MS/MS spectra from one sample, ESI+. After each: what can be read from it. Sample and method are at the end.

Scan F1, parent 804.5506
57.070	9 "C4H9+"
67.055	6 "C5H7+"
69.070	4 "C5H9+"
71.073	6
71.086	7 "C5H11+"
79.054	4 "C6H7+"
81.070	8 "C6H9+"
85.101	4 "C6H13+"
86.097	73 "C5H12N+"
91.054	7 "C7H7+"
93.070	4 "C7H9+"
95.086	9 "C7H11+"
109.101	4 "C8H13+"
119.086	5 "C9H11+"
146.982	100 "C2H5NaO4P+"
184.074	27
313.274	5 "C19H37O3+"
621.486	5
-> Ion C44H80NNaO8P+, likely [M+Na]+ of C44H80NO8P; structure open. Estimated probability 0.75. It comes off at 376 s.

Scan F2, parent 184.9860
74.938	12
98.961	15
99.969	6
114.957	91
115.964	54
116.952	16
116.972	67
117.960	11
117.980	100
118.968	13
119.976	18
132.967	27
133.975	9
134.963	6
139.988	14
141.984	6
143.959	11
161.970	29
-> Likely inorganic or metal-containing ion. Estimated probability 0.80. It comes off at 372 s.

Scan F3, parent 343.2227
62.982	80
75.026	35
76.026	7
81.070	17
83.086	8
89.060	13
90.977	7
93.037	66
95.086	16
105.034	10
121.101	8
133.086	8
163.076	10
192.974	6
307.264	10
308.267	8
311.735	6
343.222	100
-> Small ions: 133.086 C6H13O3+, 121.101 C9H13+, 95.086 C7H11+, 89.060 C4H9O2+, 83.086 C6H11+, 81.070 C6H9+. Often a marker: 89.060 (polyethylene glycol unit); isomers are possible. It comes off at 372 s.

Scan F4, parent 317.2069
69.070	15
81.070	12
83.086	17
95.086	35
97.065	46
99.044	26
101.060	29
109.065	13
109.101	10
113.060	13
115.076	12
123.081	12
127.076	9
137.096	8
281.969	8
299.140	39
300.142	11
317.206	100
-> Small ions: 137.096 C9H13O+, 127.076 C7H11O2+, 123.081 C8H11O+, 115.076 C6H11O2+, 113.060 C6H9O2+, 109.101 C8H13+, 109.065 C7H9O+, 101.060 C5H9O2+, 99.044 C5H7O2+, 97.065 C6H9O+, 95.086 C7H11+, 83.086 C6H11+, 81.070 C6H9+, 69.070 C5H9+. It comes off at 377 s.

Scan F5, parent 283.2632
55.055	16 "C4H7+"
57.070	16 "C4H9+"
69.070	40 "C5H9+"
80.948	19
81.070	30 "C6H9+"
83.086	30 "C6H11+"
90.977	12
95.086	48 "C7H11+"
97.101	25 "C7H13+"
109.101	36 "C8H13+"
121.102	12 "C9H13+"
197.084	13
225.079	100
241.097	19
242.105	40
243.113	29
256.121	17
283.263	93 "precursor"
-> Composition C18H35O2+; not identified further. Estimated probability 1.00. It comes off at 376 s.

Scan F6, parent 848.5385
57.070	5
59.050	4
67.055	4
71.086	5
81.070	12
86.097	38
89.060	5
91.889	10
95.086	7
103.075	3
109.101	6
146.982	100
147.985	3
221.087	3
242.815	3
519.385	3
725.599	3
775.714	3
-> Small ions: 109.101 C8H13+, 95.086 C7H11+, 86.097 C5H12N+, 81.070 C6H9+, 57.070 C4H9+. Often a marker: 86.097 (leucine or isoleucine immonium); isomers are possible. It comes off at 383 s.

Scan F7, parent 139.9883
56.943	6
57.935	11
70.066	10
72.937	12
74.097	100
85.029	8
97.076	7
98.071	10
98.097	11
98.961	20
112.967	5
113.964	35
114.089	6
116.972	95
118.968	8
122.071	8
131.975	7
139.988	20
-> Likely inorganic or metal-containing ion. A better scan would help confirm this. Estimated probability 0.78. It comes off at 383 s.

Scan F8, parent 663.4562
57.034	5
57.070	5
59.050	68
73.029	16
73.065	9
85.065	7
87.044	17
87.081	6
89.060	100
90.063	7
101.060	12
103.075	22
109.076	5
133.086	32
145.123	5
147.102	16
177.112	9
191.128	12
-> Small ions: 147.102 C7H15O3+, 133.086 C6H13O3+, 103.075 C5H11O2+, 101.060 C5H9O2+, 89.060 C4H9O2+, 87.081 C5H11O+, 87.044 C4H7O2+, 85.065 C5H9O+, 73.065 C4H9O+, 73.029 C3H5O2+, 59.050 C3H7O+, 57.034 C3H5O+. Often a marker: 133.086 (polyethylene glycol unit), 89.060 (polyethylene glycol unit); isomers are possible. It comes off at 382 s.

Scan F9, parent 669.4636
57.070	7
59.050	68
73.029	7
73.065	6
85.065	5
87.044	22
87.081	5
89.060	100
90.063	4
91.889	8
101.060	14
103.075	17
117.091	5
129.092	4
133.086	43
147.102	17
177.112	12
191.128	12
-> Small ions: 147.102 C7H15O3+, 133.086 C6H13O3+, 117.091 C6H13O2+, 103.075 C5H11O2+, 101.060 C5H9O2+, 89.060 C4H9O2+, 87.081 C5H11O+, 87.044 C4H7O2+, 73.065 C4H9O+, 73.029 C3H5O2+, 59.050 C3H7O+. Often a marker: 133.086 (polyethylene glycol unit), 89.060 (polyethylene glycol unit); isomers are possible. It comes off at 381 s.

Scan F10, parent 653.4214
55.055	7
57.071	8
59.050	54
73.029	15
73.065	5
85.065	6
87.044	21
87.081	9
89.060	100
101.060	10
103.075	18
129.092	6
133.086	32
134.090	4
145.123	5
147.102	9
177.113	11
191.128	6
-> Small ions: 147.102 C7H15O3+, 133.086 C6H13O3+, 129.092 C7H13O2+, 103.075 C5H11O2+, 101.060 C5H9O2+, 89.060 C4H9O2+, 87.081 C5H11O+, 87.044 C4H7O2+, 85.065 C5H9O+, 73.065 C4H9O+, 73.029 C3H5O2+, 59.050 C3H7O+. Often a marker: 133.086 (polyethylene glycol unit), 89.060 (polyethylene glycol unit); isomers are possible. It comes off at 376 s.

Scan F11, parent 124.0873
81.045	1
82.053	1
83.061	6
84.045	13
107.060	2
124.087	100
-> Composition C6H10N3+; not identified further. It comes off at 385 s.

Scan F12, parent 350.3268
57.070	2
71.086	3
89.060	81
90.063	4
107.070	5 "C4H11O3+"
133.086	12
151.097	100 "C6H15O4+"
152.100	7
-> Tentatively 2-[2-(2-tridecoxyethoxy)ethoxy]ethanol, CCCCCCCCCCCCCOCCOCCOCCO or a related isomer (C19H40O4, [M+NH4]+). Estimated probability 0.50. It comes off at 375 s.
Chance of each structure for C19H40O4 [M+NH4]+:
- 2-[2-(2-tridecoxyethoxy)ethoxy]ethanol, CCCCCCCCCCCCCOCCOCCOCCO 50%
- 2-[2-(2-tridecan-2-yloxyethoxy)ethoxy]ethanol, CCCCCCCCCCCC(C)OCCOCCOCCO 9%
- none of these 41%

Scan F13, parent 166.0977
59.061	4
83.061	9 "C4H7N2+ loss of C4H5NO"
84.960	61
102.970	7
107.061	15 "C6H7N2+ loss of C2H5NO"
115.964	5
120.081	28
121.084	4
124.087	100 "C6H10N3+ loss of C2H2O"
125.071	11 "C6H9N2O+ loss of C2H3N"
125.082	11
125.091	8
125.108	6
125.973	3
125.987	3
148.087	15 "C8H10N3+ loss of H2O"
152.062	4
166.098	41 "precursor"
-> Ion C8H12N3O+, likely [M+H]+ of C8H11N3O; structure open. Estimated probability 0.84. It comes off at 372 s.
Chance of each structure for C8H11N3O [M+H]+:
- N-(2,4-diaminophenyl)acetamide, CC(=O)Nc1ccc(N)cc1N 8%
- CC(=O)Nc1cnc(C)nc1C (in silico) 5%
- N-(2,5-dimethylpyrimidin-4-yl)acetamide, CC(=O)Nc1nc(C)ncc1C (in silico) 3%
- none of these 84%

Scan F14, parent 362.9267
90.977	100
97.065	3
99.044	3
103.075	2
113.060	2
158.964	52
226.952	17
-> Reads as salt cluster ion (C5H5O10Na6+). Estimated probability 0.94. It comes off at 380 s.

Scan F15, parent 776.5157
67.055	8 "C5H7+"
69.070	27 "C5H9+"
89.060	8 "C4H9O2+"
97.101	28 "C7H13+"
107.086	10 "C8H11+"
125.096	47 "C8H13O+"
153.091	15 "C9H13O2+"
171.102	27 "C9H15O3+"
189.113	35 "C9H17O4+"
221.154	8 "C14H21O2+"
229.144	100 "C12H21O4+"
230.147	10
239.164	12 "C14H23O3+"
257.175	42 "C14H25O4+"
315.217	23 "C17H31O5+"
343.248	13 "C19H35O5+"
427.270	9 "C23H39O7+"
485.312	9 "C26H45O8+"
-> Ion C40H74NO13+, likely [M+NH4]+ of C40H70O13; structure open. Estimated probability 0.80. It comes off at 377 s.

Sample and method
Sample origin: Homo sapiens
Mass spectrometer: Q Exactive
Study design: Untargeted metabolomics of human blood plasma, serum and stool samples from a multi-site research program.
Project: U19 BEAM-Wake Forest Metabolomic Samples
Keywords: Serum, Plasma, Fecal
